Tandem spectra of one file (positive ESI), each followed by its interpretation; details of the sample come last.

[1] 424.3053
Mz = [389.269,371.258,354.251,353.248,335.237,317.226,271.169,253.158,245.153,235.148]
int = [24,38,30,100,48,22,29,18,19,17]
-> Tentatively 7-Ketodeoxycholic acid, CC(CCC(=O)O)C1CCC2C3C(=O)CC4CC(O)CCC4(C)C3CC(O)C12C (C24H38O5, [M+NH4]+). Estimated probability 0.67. Retention time: 240 s.
Candidates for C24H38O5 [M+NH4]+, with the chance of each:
7-Ketodeoxycholic acid, CC(CCC(=O)O)C1CCC2C3C(=O)CC4CC(O)CCC4(C)C3CC(O)C12C: 67%
other: 33%
Assigned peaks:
335.237: C24H31O+
353.248: C24H33O2+
371.258: C24H35O3+
389.269: C24H37O4+

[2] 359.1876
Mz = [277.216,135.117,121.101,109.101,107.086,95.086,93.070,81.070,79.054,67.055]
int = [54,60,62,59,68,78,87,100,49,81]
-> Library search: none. Ranked ion formulas (unconfirmed): C18H31O5S+ (95% of fragment height). Low-mass fragments fit 135.117 C10H15+, 121.101 C9H13+, 109.101 C8H13+, 107.086 C8H11+, 95.086 C7H11+, 93.070 C7H9+, 81.070 C6H9+, 79.054 C6H7+, 67.055 C5H7+. Retention time: 236 s.

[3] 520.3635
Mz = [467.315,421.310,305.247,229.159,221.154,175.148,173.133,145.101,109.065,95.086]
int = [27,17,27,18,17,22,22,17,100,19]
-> Ion C30H50NO6+, likely [M+NH4]+ of C30H46O6; structure open. Estimated probability 0.76. Retention time: 240 s.
Assigned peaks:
95.086: C7H11+
109.065: C7H9O+
145.101: C11H13+
173.133: C13H17+
175.148: C13H19+
221.154: C14H21O2+
229.159: C16H21O+
305.247: C20H33O2+
421.310: C29H41O2+
467.315: C30H43O4+

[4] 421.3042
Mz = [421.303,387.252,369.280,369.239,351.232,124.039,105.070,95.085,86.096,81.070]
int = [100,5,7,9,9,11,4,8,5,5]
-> Ion C22H42N2NaO4+, likely [M+Na]+ of C22H42N2O4; structure open. This ion alone may not settle the call. Estimated probability 0.86. Retention time: 236 s.
Assigned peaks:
81.070: C6H9+
86.096: C5H12N+
95.085: C7H11+
105.070: C8H9+
124.039: C6H6NO2+
421.303: C22H42N2NaO4+ precursor

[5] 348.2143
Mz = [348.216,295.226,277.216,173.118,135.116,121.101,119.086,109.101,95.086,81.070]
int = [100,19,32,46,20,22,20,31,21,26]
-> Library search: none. Ranked ion formulas (unconfirmed): C18H31NNaO4+ (87% of fragment height). Low-mass fragments fit 173.118 C9H17O3+, 135.116 C10H15+, 121.101 C9H13+, 119.086 C9H11+, 109.101 C8H13+, 95.086 C7H11+, 81.070 C6H9+. Retention time: 237 s.

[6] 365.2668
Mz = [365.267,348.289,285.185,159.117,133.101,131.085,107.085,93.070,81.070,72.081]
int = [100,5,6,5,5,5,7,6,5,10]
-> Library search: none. Formula: undetermined. Low-mass fragments fit 159.117 C12H15+, 133.101 C10H13+, 131.085 C10H11+, 107.085 C8H11+, 93.070 C7H9+, 81.070 C6H9+, 72.081 C4H10N+. Retention time: 237 s.

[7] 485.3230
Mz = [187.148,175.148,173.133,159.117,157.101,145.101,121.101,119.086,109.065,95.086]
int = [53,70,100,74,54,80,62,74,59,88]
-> Ion C30H45O5+, likely [M+H]+ of C30H44O5; structure open. Estimated probability 0.83. Retention time: 239 s.
Assigned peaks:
95.086: C7H11+
109.065: C7H9O+
119.086: C9H11+
121.101: C9H13+
145.101: C11H13+
157.101: C12H13+
159.117: C12H15+
173.133: C13H17+
175.148: C13H19+
187.148: C14H19+

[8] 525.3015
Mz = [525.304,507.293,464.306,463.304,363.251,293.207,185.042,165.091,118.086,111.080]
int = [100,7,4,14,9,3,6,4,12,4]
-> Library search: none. Ranked ion formulas (unconfirmed): C24H49N2O6S2+ (96% of fragment height). Mass differences fit H2O to 507.293, C6H10O5 to 363.251. Low-mass fragments fit 118.086 C5H12NO2+. Retention time: 238 s.

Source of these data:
Source: Mus musculus
Mass spectrometer: Q Exactive
Preparation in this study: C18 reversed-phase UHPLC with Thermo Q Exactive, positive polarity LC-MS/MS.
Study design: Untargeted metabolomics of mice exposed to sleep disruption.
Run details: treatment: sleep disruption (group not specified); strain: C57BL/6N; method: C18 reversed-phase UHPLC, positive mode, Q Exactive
Project: ONR MouseStudy
Keywords: Sleep disruption
Accession: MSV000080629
